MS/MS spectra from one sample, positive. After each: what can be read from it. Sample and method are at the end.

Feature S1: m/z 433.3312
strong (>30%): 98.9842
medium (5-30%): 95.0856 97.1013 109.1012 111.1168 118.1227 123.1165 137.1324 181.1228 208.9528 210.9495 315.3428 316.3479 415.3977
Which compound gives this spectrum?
Tentative composition C27H45O4+. This scan alone may not settle the call. It comes off at 42.9 min.

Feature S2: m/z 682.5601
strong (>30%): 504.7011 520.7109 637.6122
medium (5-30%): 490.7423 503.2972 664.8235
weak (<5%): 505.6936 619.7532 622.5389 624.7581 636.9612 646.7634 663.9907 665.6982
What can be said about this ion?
Ion formula C40H76NO7+; adduct and structure open. This scan alone may not settle the call. Some main peaks are unassigned, so the spectrum may be mixed. It comes off at 43.0 min.

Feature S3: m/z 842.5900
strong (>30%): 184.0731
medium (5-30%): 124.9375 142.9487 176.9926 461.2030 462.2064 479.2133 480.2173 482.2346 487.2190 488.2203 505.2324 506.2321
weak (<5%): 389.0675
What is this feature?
Tentative composition C46H85NO10P+. Likely class: Glycerophospholipids. It comes off at 43.8 min.
Fragment ions: 184.0731 C5H15NO4P+; 488.2203 C23H37O9P+•

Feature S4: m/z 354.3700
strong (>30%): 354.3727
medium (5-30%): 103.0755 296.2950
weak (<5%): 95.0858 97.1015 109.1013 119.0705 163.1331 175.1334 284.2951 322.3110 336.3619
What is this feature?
Tentative composition C23H48NO+. It comes off at 43.8 min.

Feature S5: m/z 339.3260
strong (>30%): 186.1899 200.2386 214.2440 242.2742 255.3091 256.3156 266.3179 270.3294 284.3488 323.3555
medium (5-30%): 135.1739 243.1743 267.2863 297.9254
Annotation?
Tentative composition C22H43O2+. This scan alone may not settle the call. Some main peaks are unassigned, so the spectrum may be mixed. It comes off at 44.0 min.

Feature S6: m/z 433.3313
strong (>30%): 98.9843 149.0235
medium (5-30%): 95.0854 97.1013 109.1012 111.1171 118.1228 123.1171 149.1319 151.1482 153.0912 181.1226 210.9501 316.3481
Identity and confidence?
Tentative composition C27H45O4+. It comes off at 43.9 min.
Fragment ions: 95.0854 C7H11+; 97.1013 C7H13+; 109.1012 C8H13+; 111.1171 C8H15+; 123.1171 C9H15+; 149.0235 C8H5O3+; 149.1319 C11H17+; 151.1482 C11H19+; 153.0912 C9H13O2+; 181.1226 C11H17O2+

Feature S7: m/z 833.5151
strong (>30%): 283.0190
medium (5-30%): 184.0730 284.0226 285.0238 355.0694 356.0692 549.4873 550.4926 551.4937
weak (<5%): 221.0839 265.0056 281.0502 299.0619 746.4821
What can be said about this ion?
Tentative composition C41H79NaO13P+. Likely class: Glycerophospholipids. It comes off at 44.6 min.
Fragment ions: 283.0190 C6H13NaO9P+

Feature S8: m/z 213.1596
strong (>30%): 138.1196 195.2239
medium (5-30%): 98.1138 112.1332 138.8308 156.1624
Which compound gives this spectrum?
Tentative composition C11H21N2O2+. Some main peaks are unassigned, so the spectrum may be mixed. It comes off at 44.3 min.

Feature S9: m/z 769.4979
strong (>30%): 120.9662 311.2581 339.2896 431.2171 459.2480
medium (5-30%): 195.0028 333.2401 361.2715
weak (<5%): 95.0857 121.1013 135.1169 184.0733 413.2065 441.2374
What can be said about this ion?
Tentative composition C40H75NaO10P+. Likely class: Glycerophospholipids. It comes off at 43.5 min.
Fragment ions: 195.0028 C3H9NaO6P+; 311.2581 C19H35O3+; 339.2896 C21H39O3+

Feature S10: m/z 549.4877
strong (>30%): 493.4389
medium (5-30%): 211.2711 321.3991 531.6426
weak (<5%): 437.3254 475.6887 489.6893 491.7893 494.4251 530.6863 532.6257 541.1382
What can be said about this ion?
Tentative composition C35H65O4+. This scan alone may not settle the call. It comes off at 44.3 min.

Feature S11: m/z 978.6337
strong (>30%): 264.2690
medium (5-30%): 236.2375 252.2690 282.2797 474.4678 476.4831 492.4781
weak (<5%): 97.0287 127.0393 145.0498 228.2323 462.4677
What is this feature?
Tentatively iGb3Cer d18:1/14:0, CCCCCCCCCCCCCC=CC(O)C(COC1OC(CO)C(OC2OC(CO)C(O)C(OC3OC(CO)C(O)C(O)C3O)C2O)C(O)C1O)NC(=O)CCCCCCCCCCCCC or a related isomer (C50H93NO18, [M+H-H2O]+). Likely class: Sphingolipids. It comes off at 44.4 min.
Fragment ions: 236.2375 C16H30N+; 252.2690 C17H34N+; 264.2690 C18H34N+; 282.2797 C18H36NO+; 474.4678 C32H60NO+; 476.4831 C32H62NO+; 492.4781 C32H62NO2+
Structure candidates for C50H93NO18 [M+H-H2O]+, most likely first: CCCCCCCCCCCCCC=CC(O)C(COC1OC(CO)C(OC2OC(CO)C(OC3OC(CO)C(O)C(O)C3O)C(O)C2O)C(O)C1O)NC(=O)CCCCCCCCCCCCC 0.24; iGb3Cer d18:1/14:0, CCCCCCCCCCCCCC=CC(O)C(COC1OC(CO)C(OC2OC(CO)C(O)C(OC3OC(CO)C(O)C(O)C3O)C2O)C(O)C1O)NC(=O)CCCCCCCCCCCCC 0.14; other 0.62

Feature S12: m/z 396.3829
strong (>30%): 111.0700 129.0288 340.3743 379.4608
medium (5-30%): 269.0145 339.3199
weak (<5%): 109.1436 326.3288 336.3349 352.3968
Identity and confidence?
Tentative composition C25H50NO2+. This scan alone may not settle the call. Some main peaks are unassigned, so the spectrum may be mixed. It comes off at 43.8 min.

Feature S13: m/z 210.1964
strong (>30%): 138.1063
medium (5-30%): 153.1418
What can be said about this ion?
Ion formula C12H24N3+; adduct and structure open. This scan alone may not settle the call. Some main peaks are unassigned, so the spectrum may be mixed. It comes off at 43.6 min.

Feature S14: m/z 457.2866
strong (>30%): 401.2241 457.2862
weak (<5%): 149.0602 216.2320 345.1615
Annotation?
Tentative composition C28H42O3P+. This scan alone may not settle the call. It comes off at 43.7 min.
Fragment ions: 345.1615 C20H26O3P+ (loss of C8H16); 401.2241 C24H34O3P+ (loss of C4H8); 457.2862 C28H42O3P+ precursor
Structure candidates for C28H41O3P [M+H]+, most likely first: CC(C)(C)c1cc(C(C)(C)C)c2op(O)oc3c(C(C)(C)C)cc(C(C)(C)C)cc3c2c1 0.17; other 0.83

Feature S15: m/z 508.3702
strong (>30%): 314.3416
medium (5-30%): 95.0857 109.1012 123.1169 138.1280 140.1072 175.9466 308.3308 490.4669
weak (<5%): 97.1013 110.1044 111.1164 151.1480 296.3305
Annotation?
Small ions: 138.1280 C9H16N+, 123.1169 C9H15+, 109.1012 C8H13+, 95.0857 C7H11+. No formula scored well. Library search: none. It comes off at 42.7 min.

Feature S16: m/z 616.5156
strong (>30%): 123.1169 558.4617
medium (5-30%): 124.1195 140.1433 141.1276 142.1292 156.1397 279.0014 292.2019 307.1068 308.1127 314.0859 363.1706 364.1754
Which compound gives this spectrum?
Small ions: 140.1433 C9H18N+, 123.1169 C9H15+. No formula scored well. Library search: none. It comes off at 42.8 min.

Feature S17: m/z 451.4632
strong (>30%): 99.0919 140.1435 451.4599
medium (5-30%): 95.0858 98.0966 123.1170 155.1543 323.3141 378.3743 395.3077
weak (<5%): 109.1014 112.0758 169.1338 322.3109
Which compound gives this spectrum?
Tentative composition C29H59N2O+. It comes off at 44.3 min.
Fragment ions: 95.0858 C7H11+; 98.0966 C6H12N+; 99.0919 C5H11N2+; 109.1014 C8H13+; 112.0758 C6H10NO+; 123.1170 C9H15+; 140.1435 C9H18N+; 155.1543 C9H19N2+; 169.1338 C9H17N2O+; 378.3743 C25H48NO+ (loss of C4H11N); 451.4599 C29H59N2O+ precursor
Structure candidates for C29H58N2O [M+H]+, most likely first: CCCCCCCCCCCCCCCCCCCC(=O)NC1CC(C)(C)NC(C)(C)C1 (in silico) 0.16; other 0.84

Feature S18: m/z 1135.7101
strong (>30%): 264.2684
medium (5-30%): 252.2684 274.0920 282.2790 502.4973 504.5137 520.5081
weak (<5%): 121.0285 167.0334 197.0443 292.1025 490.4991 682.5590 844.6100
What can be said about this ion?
Tentatively GM3 d18:1/16:0, CCCCCCCCCCCCCC=CC(O)C(COC1OC(CO)C(OC2OC(CO)C(O)C(OC3(C(=O)O)CC(O)C(NC(C)=O)C(C(O)C(O)CO)O3)C2O)C(O)C1O)NC(=O)CCCCCCCCCCCCCCC or a related isomer (C57H104N2O21, [M+H-H2O]+). Likely class: Sphingolipids. It comes off at 42.9 min.
Fragment ions: 252.2684 C17H34N+; 264.2684 C18H34N+; 274.0920 C11H16NO7+; 282.2790 C18H36NO+; 292.1025 C11H18NO8+; 502.4973 C34H64NO+; 504.5137 C34H66NO+
Structure candidates for C57H104N2O21 [M+H-H2O]+, most likely first: GM3 d18:1/16:0, CCCCCCCCCCCCCC=CC(O)C(COC1OC(CO)C(OC2OC(CO)C(O)C(OC3(C(=O)O)CC(O)C(NC(C)=O)C(C(O)C(O)CO)O3)C2O)C(O)C1O)NC(=O)CCCCCCCCCCCCCCC 0.30; other 0.70

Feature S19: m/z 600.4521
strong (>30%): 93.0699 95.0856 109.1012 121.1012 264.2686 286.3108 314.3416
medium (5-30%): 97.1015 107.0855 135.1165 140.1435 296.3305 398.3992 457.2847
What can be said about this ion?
Small ions: 140.1435 C9H18N+, 135.1165 C10H15+, 121.1012 C9H13+, 109.1012 C8H13+, 107.0855 C8H11+, 97.1015 C7H13+, 95.0856 C7H11+, 93.0699 C7H9+. No formula scored well. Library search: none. It comes off at 43.7 min.

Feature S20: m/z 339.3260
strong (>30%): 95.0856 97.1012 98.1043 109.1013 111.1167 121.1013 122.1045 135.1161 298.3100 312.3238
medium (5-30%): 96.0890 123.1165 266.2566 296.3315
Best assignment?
Tentative composition C22H43O2+. This scan alone may not settle the call. It comes off at 44.0 min.

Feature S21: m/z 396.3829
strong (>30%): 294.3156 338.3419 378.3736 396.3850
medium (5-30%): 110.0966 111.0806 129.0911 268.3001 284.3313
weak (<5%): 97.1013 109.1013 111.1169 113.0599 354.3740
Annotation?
Tentative composition C25H50NO2+. This scan alone may not settle the call. It comes off at 43.8 min.
Fragment ions: 97.1013 C7H13+; 109.1013 C8H13+; 110.0966 C7H12N+; 111.0806 C7H11O+; 113.0599 C6H9O2+; 129.0911 C7H13O2+; 268.3001 C18H38N+ (loss of C7H12O2); 284.3313 C19H42N+ (loss of C6H8O2); 294.3156 C20H40N+ (loss of C5H10O2); 338.3419 C22H44NO+ (loss of C3H6O); 354.3740 C23H48NO+ (loss of C2H2O); 378.3736 C25H48NO+ (loss of H2O); 396.3850 C25H50NO2+ precursor

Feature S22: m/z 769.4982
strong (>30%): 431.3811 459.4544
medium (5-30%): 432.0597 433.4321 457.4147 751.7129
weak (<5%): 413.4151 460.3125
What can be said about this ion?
Tentative composition C40H75NaO10P+. Another ion of the same compound would help confirm this. It comes off at 44.6 min.

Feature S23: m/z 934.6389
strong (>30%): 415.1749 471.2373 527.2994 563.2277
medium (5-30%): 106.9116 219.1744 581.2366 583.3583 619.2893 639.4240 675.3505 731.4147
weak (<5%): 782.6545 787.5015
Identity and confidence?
Tentatively CC(C)(C)c1cc(CCC(=O)OCC(CO)(COC(=O)CCc2cc(C(C)(C)C)c(O)c(C(C)(C)C)c2)COC(=O)CCc2cc(C(C)(C)C)c(O)c(C(C)(C)C)c2)cc(C(C)(C)C)c1O (C56H84O10, [M+NH4]+). It comes off at 43.1 min.
Fragment ions: 219.1744 C15H23O+; 415.1749 C23H27O7+; 471.2373 C27H35O7+; 527.2994 C31H43O7+; 581.2366 C32H37O10+; 639.4240 C39H59O7+
Structure candidates for C56H84O10 [M+NH4]+, most likely first: CC(C)(C)c1cc(CCC(=O)OCC(CO)(COC(=O)CCc2cc(C(C)(C)C)c(O)c(C(C)(C)C)c2)COC(=O)CCc2cc(C(C)(C)C)c(O)c(C(C)(C)C)c2)cc(C(C)(C)C)c1O 0.69; other 0.31

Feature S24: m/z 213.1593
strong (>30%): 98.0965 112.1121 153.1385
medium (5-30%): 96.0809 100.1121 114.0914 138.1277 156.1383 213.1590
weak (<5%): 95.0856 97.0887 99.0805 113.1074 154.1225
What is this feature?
C11H21N2O2+; most likely C11H20N2O2 as [M+H]+. No structure assigned. It comes off at 43.2 min.
Fragment ions: 95.0856 C7H11+ (loss of C4H10N2O2); 96.0809 C6H10N+ (loss of C5H11NO2); 98.0965 C6H12N+ (loss of C5H9NO2); 99.0805 C6H11O+ (loss of C5H10N2O); 100.1121 C6H14N+ (loss of C5H7NO2); 112.1121 C7H14N+ (loss of C4H7NO2); 114.0914 C6H12NO+ (loss of C5H9NO); 138.1277 C9H16N+ (loss of C2H5NO2); 153.1385 C9H17N2+ (loss of C2H4O2); 154.1225 C9H16NO+ (loss of C2H5NO); 156.1383 C9H18NO+ (loss of C2H3NO); 213.1590 C11H21N2O2+ precursor

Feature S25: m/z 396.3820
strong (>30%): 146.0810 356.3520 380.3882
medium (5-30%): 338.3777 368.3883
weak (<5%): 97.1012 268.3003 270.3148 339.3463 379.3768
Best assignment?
Tentative composition C25H50NO2+. This scan alone may not settle the call. It comes off at 44.1 min.

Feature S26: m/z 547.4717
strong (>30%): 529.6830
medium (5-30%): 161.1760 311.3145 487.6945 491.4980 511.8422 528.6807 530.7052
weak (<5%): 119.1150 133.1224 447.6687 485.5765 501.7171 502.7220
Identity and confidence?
Ion formula C35H63O4+; adduct and structure open. This scan alone may not settle the call. It comes off at 43.4 min.

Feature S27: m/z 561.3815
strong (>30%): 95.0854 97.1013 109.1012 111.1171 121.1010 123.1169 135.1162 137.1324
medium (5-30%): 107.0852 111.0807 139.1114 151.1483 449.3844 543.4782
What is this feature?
Small ions: 151.1483 C11H19+, 137.1324 C10H17+, 135.1162 C10H15+, 123.1169 C9H15+, 121.1010 C9H13+, 111.1171 C8H15+, 109.1012 C8H13+, 107.0852 C8H11+, 97.1013 C7H13+, 95.0854 C7H11+. No formula scored well. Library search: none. It comes off at 43.4 min.

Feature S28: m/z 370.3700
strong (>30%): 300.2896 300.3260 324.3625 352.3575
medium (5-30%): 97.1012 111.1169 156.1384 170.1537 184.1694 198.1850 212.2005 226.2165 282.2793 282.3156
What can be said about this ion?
Tentative composition C23H48NO2+. Another ion of the same compound would help confirm this. It comes off at 44.5 min.
Fragment ions: 97.1012 C7H13+; 111.1169 C8H15+; 156.1384 C9H18NO+; 170.1537 C10H20NO+; 184.1694 C11H22NO+ (loss of C12H26O); 198.1850 C12H24NO+ (loss of C11H24O); 212.2005 C13H26NO+ (loss of C10H22O); 226.2165 C14H28NO+ (loss of C9H20O); 282.2793 C18H36NO+ (loss of C5H12O); 282.3156 C19H40N+ (loss of C4H8O2); 300.2896 C18H38NO2+ (loss of C5H10); 300.3260 C19H42NO+ (loss of C4H6O); 324.3625 C22H46N+ (loss of CH2O2); 352.3575 C23H46NO+ (loss of H2O)

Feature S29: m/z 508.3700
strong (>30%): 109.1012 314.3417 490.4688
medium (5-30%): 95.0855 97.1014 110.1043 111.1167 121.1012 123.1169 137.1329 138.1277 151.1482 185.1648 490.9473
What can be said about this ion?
Small ions: 151.1482 C11H19+, 138.1277 C9H16N+, 137.1329 C10H17+, 123.1169 C9H15+, 121.1012 C9H13+, 111.1167 C8H15+, 109.1012 C8H13+, 97.1014 C7H13+, 95.0855 C7H11+. No formula scored well. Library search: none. It comes off at 44.1 min.

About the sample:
Species: Homo sapiens
Mass spectrometer: LTQ Orbitrap Velos
Study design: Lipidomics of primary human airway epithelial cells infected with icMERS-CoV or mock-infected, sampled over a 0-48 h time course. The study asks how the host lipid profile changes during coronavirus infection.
This injection: method: lipidomics LC-MS/MS positive mode, HSS T3 column, LTQ Orbitrap Velos; material: primary human airway epithelial cells; treatment: mock infection; time: 24 h
Dataset: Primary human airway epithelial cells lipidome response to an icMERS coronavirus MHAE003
